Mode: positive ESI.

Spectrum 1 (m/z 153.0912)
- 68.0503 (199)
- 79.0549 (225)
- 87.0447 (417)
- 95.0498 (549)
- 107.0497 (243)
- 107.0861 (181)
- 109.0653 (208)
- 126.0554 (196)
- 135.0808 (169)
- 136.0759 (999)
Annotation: Precursor loses H2O to 135.0808, CH2O2 to 107.0861, C2H6O to 107.0497. Fragments with one fitting formula: 135.0808 C9H11O+, 109.0653 C7H9O+, 107.0861 C8H11+, 107.0497 C7H7O+, 95.0498 C6H7O+, 87.0447 C4H7O2+, 79.0549 C6H7+. Elutes at 282 s.

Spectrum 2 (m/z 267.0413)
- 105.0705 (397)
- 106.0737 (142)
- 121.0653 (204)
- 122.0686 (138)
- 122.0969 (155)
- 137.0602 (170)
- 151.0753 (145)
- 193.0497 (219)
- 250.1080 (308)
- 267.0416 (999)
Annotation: Ion C9H12N2NaO4S+, likely [M+Na]+ of C9H12N2O4S; structure open. Likely class: Carboxylic acids and derivatives. This ion alone may not settle the call. Elutes at 282 s.
Peak assignments: m/z 105.0705 C8H9+; m/z 121.0653 C8H9O+; m/z 122.0969 C8H12N+; m/z 137.0602 C8H9O2+; m/z 267.0416 C9H12N2NaO4S+ precursor

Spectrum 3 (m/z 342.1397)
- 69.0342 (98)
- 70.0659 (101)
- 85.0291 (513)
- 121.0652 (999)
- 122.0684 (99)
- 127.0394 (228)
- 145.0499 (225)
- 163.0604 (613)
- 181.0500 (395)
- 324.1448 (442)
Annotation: Tentative composition C12H24NO10+. Elutes at 282 s.
Peak assignments: m/z 69.0342 C4H5O+; m/z 85.0291 C4H5O2+; m/z 121.0652 C8H9O+; m/z 127.0394 C6H7O3+; m/z 145.0499 C6H9O4+; m/z 163.0604 C6H11O5+; m/z 181.0500 C9H9O4+

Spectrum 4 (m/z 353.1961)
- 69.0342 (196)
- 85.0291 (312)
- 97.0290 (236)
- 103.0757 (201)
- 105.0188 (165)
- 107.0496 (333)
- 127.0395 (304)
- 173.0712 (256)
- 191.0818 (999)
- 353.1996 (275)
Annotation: Ion formula C19H29O6+; adduct and structure open. This ion alone may not settle the call. Elutes at 283 s.
Peak assignments: m/z 69.0342 C4H5O+; m/z 85.0291 C4H5O2+; m/z 97.0290 C5H5O2+; m/z 103.0757 C5H11O2+; m/z 105.0188 C3H5O4+; m/z 107.0496 C7H7O+; m/z 127.0395 C6H7O3+; m/z 353.1996 C19H29O6+ precursor

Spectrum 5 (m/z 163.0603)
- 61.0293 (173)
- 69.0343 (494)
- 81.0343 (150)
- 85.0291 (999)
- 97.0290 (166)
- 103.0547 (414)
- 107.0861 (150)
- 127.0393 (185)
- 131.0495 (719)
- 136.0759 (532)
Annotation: Ion formula C6H11O5+; adduct and structure open. Elutes at 285 s.

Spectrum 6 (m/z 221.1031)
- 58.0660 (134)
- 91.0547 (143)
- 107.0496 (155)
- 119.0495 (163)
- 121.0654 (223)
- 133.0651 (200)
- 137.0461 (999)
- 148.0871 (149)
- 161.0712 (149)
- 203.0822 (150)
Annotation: Formula candidates: C10H13N4O2+ (score 0.20, explains 68%). Fragments with one fitting formula: 161.0712 C9H9N2O+, 137.0461 C5H5N4O+. Elutes at 285 s.

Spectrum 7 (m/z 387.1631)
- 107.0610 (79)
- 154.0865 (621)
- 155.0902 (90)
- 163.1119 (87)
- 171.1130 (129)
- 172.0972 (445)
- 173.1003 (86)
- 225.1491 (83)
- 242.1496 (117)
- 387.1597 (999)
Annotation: Fragments with one fitting formula: 172.0972 C8H14NO3+, 154.0865 C8H12NO2+, 107.0610 C6H7N2+. Elutes at 285 s.

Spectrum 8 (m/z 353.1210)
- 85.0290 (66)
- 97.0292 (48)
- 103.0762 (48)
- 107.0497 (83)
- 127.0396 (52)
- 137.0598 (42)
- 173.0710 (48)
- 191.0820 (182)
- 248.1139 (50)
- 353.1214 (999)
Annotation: Fragments with one fitting formula: 127.0396 C6H7O3+, 107.0497 C7H7O+, 103.0762 C5H11O2+, 97.0292 C5H5O2+, 85.0290 C4H5O2+. Elutes at 285 s.

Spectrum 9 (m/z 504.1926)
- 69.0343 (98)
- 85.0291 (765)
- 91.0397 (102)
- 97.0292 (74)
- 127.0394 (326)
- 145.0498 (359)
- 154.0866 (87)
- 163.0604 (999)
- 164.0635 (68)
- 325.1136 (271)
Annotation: Tentative composition C18H34NO15+. Elutes at 286 s.
Peak assignments: m/z 69.0343 C4H5O+; m/z 85.0291 C4H5O2+; m/z 91.0397 C3H7O3+; m/z 97.0292 C5H5O2+; m/z 127.0394 C6H7O3+; m/z 145.0498 C6H9O4+; m/z 154.0866 C8H12NO2+; m/z 163.0604 C6H11O5+; m/z 325.1136 C12H21O10+

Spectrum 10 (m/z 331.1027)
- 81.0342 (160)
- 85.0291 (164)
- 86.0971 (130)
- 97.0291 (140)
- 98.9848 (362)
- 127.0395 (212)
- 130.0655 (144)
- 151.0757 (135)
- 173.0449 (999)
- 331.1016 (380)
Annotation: Fragments with one fitting formula: 130.0655 C9H8N+, 127.0395 C6H7O3+, 97.0291 C5H5O2+, 86.0971 C5H12N+, 85.0291 C4H5O2+, 81.0342 C5H5O+. Elutes at 286 s.

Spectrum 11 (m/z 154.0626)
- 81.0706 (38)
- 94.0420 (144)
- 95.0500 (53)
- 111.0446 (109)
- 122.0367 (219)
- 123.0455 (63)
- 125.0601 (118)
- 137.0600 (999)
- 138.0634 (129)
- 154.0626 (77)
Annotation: Precursor loses CH4O to 122.0367, C2H4O2 to 94.0420. Fragments with one fitting formula: 125.0601 C7H9O2+, 111.0446 C6H7O2+, 95.0500 C6H7O+. Elutes at 287 s.

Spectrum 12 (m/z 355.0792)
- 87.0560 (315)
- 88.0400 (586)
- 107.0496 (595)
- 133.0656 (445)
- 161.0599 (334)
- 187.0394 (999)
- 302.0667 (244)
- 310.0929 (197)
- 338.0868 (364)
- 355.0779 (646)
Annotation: Fragments with one fitting formula: 107.0496 C7H7O+, 88.0400 C3H6NO2+, 87.0560 C3H7N2O+. Elutes at 287 s.

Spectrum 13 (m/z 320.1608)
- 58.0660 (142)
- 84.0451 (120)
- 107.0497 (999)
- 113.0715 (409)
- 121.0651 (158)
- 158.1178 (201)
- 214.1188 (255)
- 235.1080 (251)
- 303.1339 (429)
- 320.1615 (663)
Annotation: Tentative composition C16H22N3O4+. The call may need more than this one scan. Elutes at 287 s.
Peak assignments: m/z 58.0660 C3H8N+; m/z 84.0451 C4H6NO+; m/z 107.0497 C7H7O+; m/z 113.0715 C5H9N2O+; m/z 121.0651 C8H9O+; m/z 158.1178 C8H16NO2+; m/z 214.1188 C9H16N3O3+; m/z 235.1080 C12H15N2O3+ (C4H7NO lost); m/z 320.1615 C16H22N3O4+ precursor
Structure candidates for C16H21N3O4 [M+H]+, most likely first: 0.08 Gly-Phe-Pro, NCC(=O)NC(Cc1ccccc1)C(=O)N1CCCC1C(=O)O; 0.03 Gly-Pro-Phe, NCC(=O)N1CCCC1C(=O)NC(Cc1ccccc1)C(=O)O; 0.89 other

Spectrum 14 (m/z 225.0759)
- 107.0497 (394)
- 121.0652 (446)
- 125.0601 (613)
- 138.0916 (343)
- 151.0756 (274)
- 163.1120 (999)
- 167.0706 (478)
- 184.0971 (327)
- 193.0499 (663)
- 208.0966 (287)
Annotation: Tentative composition C11H13O5+. May be an in-source fragment. Elutes at 287 s.
Peak assignments: m/z 107.0497 C7H7O+; m/z 121.0652 C8H9O+; m/z 125.0601 C7H9O2+; m/z 151.0756 C9H11O2+ (C2H2O3 lost); m/z 167.0706 C9H11O3+ (C2H2O2 lost); m/z 193.0499 C10H9O4+ (CH4O lost)

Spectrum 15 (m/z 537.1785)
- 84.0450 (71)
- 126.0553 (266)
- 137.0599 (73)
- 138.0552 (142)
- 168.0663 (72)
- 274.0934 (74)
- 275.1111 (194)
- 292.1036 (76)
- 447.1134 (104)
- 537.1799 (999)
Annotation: Formula candidates: C18H37N2O12S2+ (score 0.10, explains 93%). Fragments with one fitting formula: 168.0663 C8H10NO3+, 138.0552 C7H8NO2+, 126.0553 C6H8NO2+, 84.0450 C4H6NO+. Possible markers: 84.0450 (glutamate or glutamine fragment). Elutes at 288 s.

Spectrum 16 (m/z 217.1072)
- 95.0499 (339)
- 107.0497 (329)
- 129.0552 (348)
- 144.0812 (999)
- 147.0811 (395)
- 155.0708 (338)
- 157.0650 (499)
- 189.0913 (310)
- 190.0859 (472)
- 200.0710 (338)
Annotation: Fragments with one fitting formula: 155.0708 C8H11O3+, 144.0812 C10H10N+, 129.0552 C6H9O3+, 95.0499 C6H7O+. Elutes at 288 s.

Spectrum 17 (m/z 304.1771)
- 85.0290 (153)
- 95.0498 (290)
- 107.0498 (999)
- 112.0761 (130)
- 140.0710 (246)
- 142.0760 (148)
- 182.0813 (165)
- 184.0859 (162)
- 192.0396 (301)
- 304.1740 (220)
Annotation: Fragments with one fitting formula: 140.0710 C7H10NO2+, 112.0761 C6H10NO+, 95.0498 C6H7O+, 85.0290 C4H5O2+. Elutes at 289 s.

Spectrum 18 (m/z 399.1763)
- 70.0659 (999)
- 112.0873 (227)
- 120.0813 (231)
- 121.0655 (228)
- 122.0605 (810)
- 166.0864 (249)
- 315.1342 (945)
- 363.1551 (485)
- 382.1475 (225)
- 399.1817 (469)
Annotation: Fragments with one fitting formula: 122.0605 C7H8NO+, 121.0655 C8H9O+, 120.0813 C8H10N+, 112.0873 C5H10N3+, 70.0659 C4H8N+. Possible markers: 120.0813 (phenylalanine immonium), 70.0659 (proline immonium). Elutes at 289 s.

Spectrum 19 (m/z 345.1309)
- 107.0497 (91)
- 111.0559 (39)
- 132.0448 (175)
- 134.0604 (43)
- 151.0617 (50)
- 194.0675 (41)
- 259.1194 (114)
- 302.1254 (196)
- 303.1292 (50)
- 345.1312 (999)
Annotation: Formula candidates: C15H17N6O4+ (score 0.84, explains 83%). The first would be C15H16N6O4 as [M+H]+. Under C15H17N6O4+: fragments: 302.1254 C14H16N5O3+, 259.1194 C13H15N4O2+, 194.0675 C7H8N5O2+, 151.0617 C6H7N4O+, 134.0604 C8H8NO+, 132.0448 C8H6NO+, 111.0559 C5H7N2O+, 107.0497 C7H7O+. Precursor loses HNCO to 302.1254. Elutes at 291 s.

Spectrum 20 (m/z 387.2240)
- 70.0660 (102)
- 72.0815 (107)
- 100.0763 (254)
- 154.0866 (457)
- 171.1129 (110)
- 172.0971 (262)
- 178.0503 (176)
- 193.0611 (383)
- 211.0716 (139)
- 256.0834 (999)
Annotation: Ion C17H31N4O6+, likely [M+H]+ of C17H30N4O6; structure open. A better scan would help confirm this. Elutes at 291 s.
Peak assignments: m/z 70.0660 C4H8N+; m/z 72.0815 C4H10N+; m/z 100.0763 C5H10NO+; m/z 154.0866 C8H12NO2+; m/z 171.1129 C8H15N2O2+; m/z 172.0971 C8H14NO3+; m/z 178.0503 C9H8NO3+; m/z 193.0611 C9H9N2O3+; m/z 211.0716 C9H11N2O4+; m/z 256.0834 C11H14NO6+

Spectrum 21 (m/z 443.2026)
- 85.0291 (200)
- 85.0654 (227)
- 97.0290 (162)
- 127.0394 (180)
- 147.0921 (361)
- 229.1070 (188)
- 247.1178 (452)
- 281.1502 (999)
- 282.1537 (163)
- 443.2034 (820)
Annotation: Precursor loses C6H10O5 to 281.1502. Fragments with one fitting formula: 147.0921 C9H11N2+, 127.0394 C6H7O3+, 97.0290 C5H5O2+, 85.0654 C5H9O+, 85.0291 C4H5O2+. Elutes at 291 s.

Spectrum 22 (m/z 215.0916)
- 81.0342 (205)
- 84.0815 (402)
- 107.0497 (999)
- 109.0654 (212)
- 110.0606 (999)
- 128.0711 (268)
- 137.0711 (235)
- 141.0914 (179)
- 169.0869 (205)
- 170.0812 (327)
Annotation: Precursor loses CH2O2 to 169.0869, C2H2O3 to 141.0914. Fragments with one fitting formula: 169.0869 C9H13O3+, 141.0914 C8H13O2+, 137.0711 C7H9N2O+, 110.0606 C6H8NO+, 109.0654 C7H9O+, 107.0497 C7H7O+, 84.0815 C5H10N+, 81.0342 C5H5O+. Possible markers: 84.0815 (lysine or pipecolate immonium). Elutes at 292 s.

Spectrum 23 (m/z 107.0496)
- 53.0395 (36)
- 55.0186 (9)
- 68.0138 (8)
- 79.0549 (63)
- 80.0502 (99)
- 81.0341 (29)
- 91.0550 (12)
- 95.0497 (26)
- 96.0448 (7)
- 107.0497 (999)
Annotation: Ion formula C7H7O+; adduct and structure open. Elutes at 292 s.
Peak assignments: m/z 53.0395 C4H5+ (C3H2O lost); m/z 55.0186 C3H3O+ (C4H4 lost); m/z 79.0549 C6H7+ (CO lost); m/z 81.0341 C5H5O+ (C2H2 lost); m/z 107.0497 C7H7O+ precursor

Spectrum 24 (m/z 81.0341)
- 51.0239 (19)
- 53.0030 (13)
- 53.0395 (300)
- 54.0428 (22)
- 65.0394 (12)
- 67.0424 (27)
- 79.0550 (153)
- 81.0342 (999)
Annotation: Precursor loses CO to 53.0395. Elutes at 293 s.

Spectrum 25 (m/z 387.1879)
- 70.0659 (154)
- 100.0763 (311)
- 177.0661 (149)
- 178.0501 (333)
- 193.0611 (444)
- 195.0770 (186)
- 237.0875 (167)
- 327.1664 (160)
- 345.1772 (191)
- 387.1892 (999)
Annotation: Ion C16H27N4O7+, likely [M+H]+ of C16H26N4O7; structure open. Elutes at 293 s.
Peak assignments: m/z 70.0659 C4H8N+; m/z 100.0763 C5H10NO+; m/z 177.0661 C9H9N2O2+; m/z 178.0501 C9H8NO3+; m/z 193.0611 C9H9N2O3+; m/z 195.0770 C9H11N2O3+; m/z 237.0875 C11H13N2O4+; m/z 387.1892 C16H27N4O7+ precursor

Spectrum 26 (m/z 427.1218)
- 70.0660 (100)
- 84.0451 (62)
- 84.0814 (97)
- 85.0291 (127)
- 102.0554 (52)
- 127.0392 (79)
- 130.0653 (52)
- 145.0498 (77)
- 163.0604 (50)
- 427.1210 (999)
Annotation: Fragments with one fitting formula: 130.0653 C9H8N+, 127.0392 C6H7O3+, 102.0554 C4H8NO2+, 85.0291 C4H5O2+, 84.0814 C5H10N+, 84.0451 C4H6NO+. Possible markers: 130.0653 (indole methylene), 84.0814 (lysine or pipecolate immonium), 84.0451 (glutamate or glutamine fragment). Elutes at 294 s.

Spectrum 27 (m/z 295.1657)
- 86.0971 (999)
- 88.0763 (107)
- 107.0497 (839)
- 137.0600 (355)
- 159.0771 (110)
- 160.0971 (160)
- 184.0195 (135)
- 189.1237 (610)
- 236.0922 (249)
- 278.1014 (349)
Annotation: Ion C15H23N2O4+, likely [M+H]+ of C15H22N2O4; structure open. Likely class: Carboxylic acids and derivatives. Elutes at 294 s.
Peak assignments: m/z 86.0971 C5H12N+; m/z 88.0763 C4H10NO+; m/z 107.0497 C7H7O+; m/z 137.0600 C8H9O2+; m/z 159.0771 C6H11N2O3+; m/z 160.0971 C7H14NO3+; m/z 189.1237 C8H17N2O3+; m/z 236.0922 C12H14NO4+ (C3H9N lost)

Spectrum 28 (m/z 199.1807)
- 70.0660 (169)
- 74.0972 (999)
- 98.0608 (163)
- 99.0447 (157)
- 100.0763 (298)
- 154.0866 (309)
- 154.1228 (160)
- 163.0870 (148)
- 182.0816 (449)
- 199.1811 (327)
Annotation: Ion C11H23N2O+, likely [M+H]+ of C11H22N2O; structure open. Likely class: Organic carbonic acids and derivatives. A better scan would help confirm this. Elutes at 294 s.
Peak assignments: m/z 70.0660 C4H8N+; m/z 74.0972 C4H12N+; m/z 98.0608 C5H8NO+; m/z 100.0763 C5H10NO+ (C6H13N lost); m/z 154.1228 C9H16NO+ (C2H7N lost); m/z 199.1811 C11H23N2O+ precursor
Structure candidates for C11H22N2O [M+H]+, most likely first: 0.15 3-cyclohexyl-1,1-diethylurea, CCN(CC)C(=O)NC1CCCCC1; 0.05 3-(cyclopentylmethyl)-1,1-diethylurea, CCN(CC)C(=O)NCC1CCCC1; 0.80 other

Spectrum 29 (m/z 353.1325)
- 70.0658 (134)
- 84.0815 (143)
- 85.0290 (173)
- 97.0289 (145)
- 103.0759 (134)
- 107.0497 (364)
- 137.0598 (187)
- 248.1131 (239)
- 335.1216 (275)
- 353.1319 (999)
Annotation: Formula candidates: C12H25N4O4S2+ (score 0.28, explains 86%). Fragments with one fitting formula: 107.0497 C7H7O+, 103.0759 C5H11O2+, 97.0289 C5H5O2+, 85.0290 C4H5O2+, 84.0815 C5H10N+, 70.0658 C4H8N+. Possible markers: 84.0815 (lysine or pipecolate immonium), 70.0658 (proline immonium). Elutes at 294 s.

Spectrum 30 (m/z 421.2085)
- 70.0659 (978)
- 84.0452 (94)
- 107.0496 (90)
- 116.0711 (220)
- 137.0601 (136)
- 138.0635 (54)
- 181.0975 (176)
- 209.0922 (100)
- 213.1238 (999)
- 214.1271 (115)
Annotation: Ion C20H29N4O6+, likely [M+H]+ of C20H28N4O6; structure open. Likely class: Polypeptides. Elutes at 294 s.
Peak assignments: m/z 70.0659 C4H8N+; m/z 84.0452 C4H6NO+; m/z 107.0496 C7H7O+; m/z 116.0711 C5H10NO2+; m/z 137.0601 C8H9O2+; m/z 181.0975 C9H13N2O2+; m/z 209.0922 C10H13N2O3+; m/z 213.1238 C10H17N2O3+
Structure candidates for C20H28N4O6 [M+H]+, most likely first: 0.10 O=C1CCC(C(=O)N2CCCC2C(=O)N2CCCC2C(=O)N2CCCC2C(=O)O)N1 (in silico); 0.90 other

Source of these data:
Organism: Cyrtopodium glutiniferum
Acquired on: Q Exactive Plus
Study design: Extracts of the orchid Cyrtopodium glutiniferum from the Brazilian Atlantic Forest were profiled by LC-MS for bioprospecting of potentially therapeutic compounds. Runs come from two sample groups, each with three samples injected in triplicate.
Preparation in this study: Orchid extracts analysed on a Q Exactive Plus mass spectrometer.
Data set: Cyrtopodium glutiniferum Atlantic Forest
